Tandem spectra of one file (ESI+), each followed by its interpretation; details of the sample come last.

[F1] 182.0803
119.047/999;
136.075/850 C8H10NO+ (loss of CH2O2);
91.054/645 C7H7+ (loss of C2H5NO3);
123.043/603 C7H7O2+ (loss of C2H5NO);
124.998/564;
95.049/430 C6H7O+ (loss of C3H5NO2);
98.984/401;
107.051/292;
118.065/285 C8H8N+ (loss of CH2O2 + H2O);
137.080/214;
156.074/208;
110.069/193;
150.055/180 C8H8NO2+ (loss of CH4O);
165.054/149 C9H9O3+ (loss of NH3);
147.043/147 C9H7O2+ (loss of H2O + NH3);
97.970/136;
112.080/110;
144.961/97;
92.061/96;
125.043/95;
83.954/93;
136.033/89;
117.059/86;
139.916/86;
154.910/86;
96.047/85;
97.032/85;
116.027/84;
116.049/84 C8H6N+ (loss of CH6O3);
134.063/84;
151.900/84;
166.057/84;
127.048/82;
93.040/80;
122.053/80;
138.962/78
Result: Composition C9H12NO3+; not identified further. Estimated probability 1.00. Observed at 25 s.
Chance of each structure for C9H11NO3 [M+H]+: Tyrosine, NC(Cc1ccc(O)cc1)C(=O)O (18%); 3-Hydroxyphenylalanine, NC(Cc1cccc(O)c1)C(=O)O (4%); o-Tyrosine, NC(Cc1ccccc1O)C(=O)O (3%); other (75%)

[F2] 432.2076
244.095/999 C14H14NO3+;
133.059/773 C4H9N2O3+;
227.064/432 C9H11N2O5+;
226.078/334;
338.138/280;
201.088/269;
181.068/260;
197.128/246 C10H17N2O2+;
129.101/241;
162.022/235;
252.148/232 C16H18N3+;
110.071/215 C5H8N3+;
155.080/215 C7H11N2O2+;
189.085/215;
210.045/211;
134.061/202;
215.142/191;
137.041/187;
217.090/187 C7H13N4O4+;
115.051/182;
136.039/182 C7H6NO2+;
231.092/178;
181.104/172;
187.105/169;
298.105/169;
245.067/167;
159.072/165;
199.071/165 C8H11N2O4+;
213.087/165 C9H13N2O4+;
118.083/159;
300.097/159 C15H14N3O4+;
284.152/158;
183.072/156;
209.056/154 C9H9N2O4+;
262.051/154 C7H10N4O7+•;
280.095/154
Result: C17H30N5O8+; most likely C17H29N5O8 as [M+H]+. No structure assigned. Class: Carboxylic acids and derivatives. A better scan would help confirm this. Estimated probability 0.91. Observed at 28 s.
Chance of each structure for C17H29N5O8 [M+H]+: CC(NC(=O)C(CCC(N)=O)NC(=O)C(N)CC(=O)O)C(=O)NC(C(=O)O)C(C)C (in silico) (16%); other (84%)

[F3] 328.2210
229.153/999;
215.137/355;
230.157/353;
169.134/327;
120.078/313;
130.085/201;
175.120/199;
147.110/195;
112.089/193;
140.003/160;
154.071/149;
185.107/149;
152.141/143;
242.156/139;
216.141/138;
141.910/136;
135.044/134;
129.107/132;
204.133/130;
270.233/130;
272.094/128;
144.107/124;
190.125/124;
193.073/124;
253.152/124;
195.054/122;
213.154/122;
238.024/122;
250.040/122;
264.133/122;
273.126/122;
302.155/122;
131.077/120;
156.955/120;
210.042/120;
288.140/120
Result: Ion formula probably C16H30N3O4+. Much of the strong signal is not assigned to this ion. Observed at 159 s.

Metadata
Sample origin: Mus musculus
Mass spectrometer: maXis
Preparation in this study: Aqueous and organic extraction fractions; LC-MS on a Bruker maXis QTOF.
Extract: aqueous
Study: Mouse dataset
Keywords: Mouse
MassIVE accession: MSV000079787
